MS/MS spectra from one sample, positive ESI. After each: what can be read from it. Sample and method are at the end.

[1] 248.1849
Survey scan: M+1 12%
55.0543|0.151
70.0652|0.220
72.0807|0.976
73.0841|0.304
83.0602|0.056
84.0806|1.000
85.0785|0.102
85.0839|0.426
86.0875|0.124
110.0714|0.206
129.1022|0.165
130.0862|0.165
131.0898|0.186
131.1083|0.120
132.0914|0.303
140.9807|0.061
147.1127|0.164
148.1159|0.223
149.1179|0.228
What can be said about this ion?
Small ions: 130.0862 C6H12NO2+, 110.0714 C5H8N3+, 84.0806 C5H10N+, 83.0602 C4H7N2+, 72.0807 C4H10N+, 70.0652 C4H8N+, 55.0543 C4H7+. RT = 12.6 min CE 50.

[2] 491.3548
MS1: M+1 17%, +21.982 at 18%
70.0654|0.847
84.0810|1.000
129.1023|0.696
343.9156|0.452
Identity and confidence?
Ion C22H47N6O6+, likely [2M+H]+ of C11H23N3O3; structure open. Another ion of the same compound would help confirm this. RT = 12.6 min CE 50.
Peak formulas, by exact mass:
- m/z 129.1023 C6H13N2O+
- m/z 84.0810 C5H10N+
- m/z 70.0654 C4H8N+

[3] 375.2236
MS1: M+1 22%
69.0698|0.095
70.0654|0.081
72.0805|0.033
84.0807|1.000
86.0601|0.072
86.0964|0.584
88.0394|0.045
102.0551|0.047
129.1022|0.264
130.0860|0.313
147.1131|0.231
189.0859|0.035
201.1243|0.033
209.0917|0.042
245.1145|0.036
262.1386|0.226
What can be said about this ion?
Ion C16H31N4O6+, likely [M+H]+ of C16H30N4O6; structure open. RT = 12.6 min CE 50.
Candidates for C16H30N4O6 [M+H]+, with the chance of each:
- 0.24 isoleucylaspartyllysine, CCC(C)C(N)C(=O)NC(CC(=O)O)C(=O)NC(CCCCN)C(=O)O
- 0.07 leucylaspartyllysine, CC(C)CC(N)C(=O)NC(CC(=O)O)C(=O)NC(CCCCN)C(=O)O
- 0.69 other
Peak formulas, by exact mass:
- m/z 262.1386 C10H20N3O5+ (C6H11NO lost)
- m/z 147.1131 C6H15N2O2+
- m/z 130.0860 C6H12NO2+
- m/z 129.1022 C6H13N2O+
- m/z 102.0551 C4H8NO2+
- m/z 88.0394 C3H6NO2+
- m/z 86.0964 C5H12N+
- m/z 86.0601 C4H8NO+
- m/z 84.0807 C5H10N+
- m/z 70.0654 C4H8N+
- m/z 69.0698 C5H9+

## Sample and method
Source: Escherichia coli
Acquired on: Thermo Orbitrap Exploris 240
Time: 4 h
Material: culture supernatant
Dose: 4x MIC
Strain: clinical isolate
Title: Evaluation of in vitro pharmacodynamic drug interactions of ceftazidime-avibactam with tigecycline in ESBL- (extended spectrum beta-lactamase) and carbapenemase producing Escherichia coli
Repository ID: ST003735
